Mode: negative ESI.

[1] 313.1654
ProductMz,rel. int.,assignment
59.0138,100,C2H3O2-
87.0091,27,C3H3O3-
91.0223,41,
128.8871,18,
313.1666,31,precursor
Result: Ion formula probably C16H25O6-. Estimated probability 0.81. The spectrum may be mixed. RT 1014 s. Energy setting: 30.

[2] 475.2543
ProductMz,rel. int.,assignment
59.0138,100,C2H3O2-
87.0086,40,C3H3O3-
147.1214,27,
244.9763,65,
304.3467,28,
Result: Ion formula C23H39O10-; adduct and structure open. A better scan would help confirm this. Estimated probability 0.92. The spectrum may be mixed. RT 1015 s. Energy setting: 30.

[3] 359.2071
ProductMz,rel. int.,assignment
59.0138,100,C2H3O2-
83.5270,12,
91.6935,12,
166.7693,15,
180.7095,13,
296.0789,12,
Result: Ion formula C18H31O7-; adduct and structure open. A better scan would help confirm this. Estimated probability 0.94. The spectrum may be mixed. RT 1015 s. Energy setting: 30.

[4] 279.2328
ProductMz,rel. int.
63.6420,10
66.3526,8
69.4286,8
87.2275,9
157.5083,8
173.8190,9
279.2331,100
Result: Ion formula probably C18H31O2-. A better scan would help confirm this. RT 1016 s. Energy setting: 30.

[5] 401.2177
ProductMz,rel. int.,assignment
50.6291,21,
59.0138,100,C2H3O2-
280.8330,20,
295.8508,20,
Result: Ion formula C20H33O8-; adduct and structure open. Estimated probability 0.95. The spectrum may be mixed. RT 1013 s. Energy setting: 30.

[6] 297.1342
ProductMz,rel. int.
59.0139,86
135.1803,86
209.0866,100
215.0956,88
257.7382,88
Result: Ion formula probably C15H21O6-. A better scan would help confirm this. The spectrum may be mixed. RT 1017 s. Energy setting: 30.

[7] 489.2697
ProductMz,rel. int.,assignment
59.0138,100,C2H3O2-
71.0191,28,
87.0078,40,C3H3O3-
216.1728,21,
Result: Ion formula probably C24H41O10-. This ion alone may not settle the call. Estimated probability 0.73. The spectrum may be mixed. RT 1015 s. Energy setting: 30.

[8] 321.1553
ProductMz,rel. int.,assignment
50.0822,30,
59.0138,100,C2H3O2-
65.1865,26,
82.4504,33,
89.6181,35,
97.8391,29,
99.0448,30,C5H7O2-
203.0720,27,C12H11O3-
Result: Ion formula C14H25O8-; adduct and structure open. Estimated probability 0.98. RT 1015 s. Energy setting: 30.

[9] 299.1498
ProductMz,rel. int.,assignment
59.0139,100,C2H3O2-
87.0090,51,C3H3O3-
188.1570,22,
217.0034,67,
271.8803,22,
299.1491,79,precursor
Result: Ion formula probably C15H23O6-. Estimated probability 0.64. The spectrum may be mixed. RT 1015 s. Energy setting: 30.

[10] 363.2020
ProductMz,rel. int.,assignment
59.0139,100,C2H3O2-
61.9884,30,
97.0651,27,C6H9O-
99.0454,28,C5H7O2-
166.1382,28,
166.1745,28,
Result: Ion formula C17H31O8-; adduct and structure open. A better scan would help confirm this. Estimated probability 0.94. The spectrum may be mixed. RT 1017 s. Energy setting: 30.

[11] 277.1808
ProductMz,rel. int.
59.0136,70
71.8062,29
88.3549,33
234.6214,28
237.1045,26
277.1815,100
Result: Ion formula C17H25O3-; adduct and structure open. A better scan would help confirm this. RT 1014 s. Energy setting: 30.

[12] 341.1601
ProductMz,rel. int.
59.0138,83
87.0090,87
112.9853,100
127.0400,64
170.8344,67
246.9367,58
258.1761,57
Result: Ion formula probably C17H25O7-. A better scan would help confirm this. The spectrum may be mixed. RT 1015 s. Energy setting: 30.

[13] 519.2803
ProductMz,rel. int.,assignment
59.0138,100,C2H3O2-
97.0662,42,C6H9O-
112.9534,45,
130.9664,39,
Result: Ion formula probably C25H43O11-. A better scan would help confirm this. Estimated probability 0.88. RT 1015 s. Energy setting: 30.

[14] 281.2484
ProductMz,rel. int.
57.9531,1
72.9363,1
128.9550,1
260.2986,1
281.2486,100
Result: Ion formula C18H33O2-; adduct and structure open. May be an in-source fragment. RT 1014 s. Energy setting: 30.

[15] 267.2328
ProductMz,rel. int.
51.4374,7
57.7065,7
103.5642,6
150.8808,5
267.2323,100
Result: Ion formula C17H31O2-; adduct and structure open. A better scan would help confirm this. RT 1016 s. Energy setting: 30.

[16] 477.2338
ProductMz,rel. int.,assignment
55.9754,25,
57.0345,48,C3H5O-
59.0138,100,C2H3O2-
73.0295,27,C3H5O2-
97.0661,34,C6H9O-
99.0450,27,C5H7O2-
113.0607,37,C6H9O2-
Result: Ion formula probably C22H37O11-. Estimated probability 0.68. The spectrum may be mixed. RT 1015 s. Energy setting: 30.

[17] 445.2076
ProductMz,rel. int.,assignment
50.0344,24,
59.0138,100,C2H3O2-
87.0085,40,C3H3O3-
109.1478,26,
113.0599,26,C6H9O2-
135.9499,27,
187.1482,24,C14H19-
Result: Ion formula probably C21H33O10-. This ion alone may not settle the call. Estimated probability 0.88. The spectrum may be mixed. RT 1017 s. Energy setting: 30.

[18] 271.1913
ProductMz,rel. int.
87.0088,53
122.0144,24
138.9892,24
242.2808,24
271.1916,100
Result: Ion formula probably C15H27O4-. The spectrum may be mixed. RT 1015 s. Energy setting: 30.

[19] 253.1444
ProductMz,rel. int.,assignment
51.8056,16,
73.6929,17,
100.3202,16,
106.4117,16,
107.6735,17,
117.5142,17,
209.1545,100,C13H21O2- (CO2 lost)
Result: Likely formula C14H22O4 ([M-H]-, ion C14H21O4-). A better scan would help confirm this. Estimated probability 0.78. The spectrum may be mixed. RT 1015 s. Energy setting: 30.
Structure candidates for C14H22O4 [M-H]-, most likely first: 0.23 C=C1C(=O)OC(CCCCCCCC)C1C(=O)O | 0.03 4-methyl-2-octyl-5-oxo-2H-furan-3-carboxylic acid, CCCCCCCCC1OC(=O)C(C)=C1C(=O)O | 0.74 not listed

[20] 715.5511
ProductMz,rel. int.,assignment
98.4763,9,
101.1545,10,
174.7813,9,
267.2333,20,C17H31O2-
269.2487,100,C17H33O2-
Result: Ion formula probably C44H75O7-. Estimated probability 0.66. RT 1014 s. Energy setting: 30.

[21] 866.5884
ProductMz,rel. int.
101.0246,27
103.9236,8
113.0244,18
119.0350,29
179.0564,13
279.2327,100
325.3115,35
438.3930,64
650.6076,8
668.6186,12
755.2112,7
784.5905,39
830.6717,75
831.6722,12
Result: Formula: undetermined. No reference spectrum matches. The spectrum may be mixed. RT 1017 s. Energy setting: 30.

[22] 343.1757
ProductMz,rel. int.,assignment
53.2773,24,
56.6610,25,
59.0139,100,C2H3O2-
65.8604,24,
84.4230,25,
87.0087,34,C3H3O3-
336.8550,24,
Result: Ion formula C17H27O7-; adduct and structure open. Estimated probability 0.94. The spectrum may be mixed. RT 1015 s. Energy setting: 30.

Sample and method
Instrument: Thermo Orbitrap ID-X Tribrid
Preparation in this study: ~5,000 day 1 adult worms, Folch extraction with LipidSplash standards; reversed phase C18 UHPLC (Accucore), Orbitrap ID-X, positive and negative ESI, data-dependent MS2.
This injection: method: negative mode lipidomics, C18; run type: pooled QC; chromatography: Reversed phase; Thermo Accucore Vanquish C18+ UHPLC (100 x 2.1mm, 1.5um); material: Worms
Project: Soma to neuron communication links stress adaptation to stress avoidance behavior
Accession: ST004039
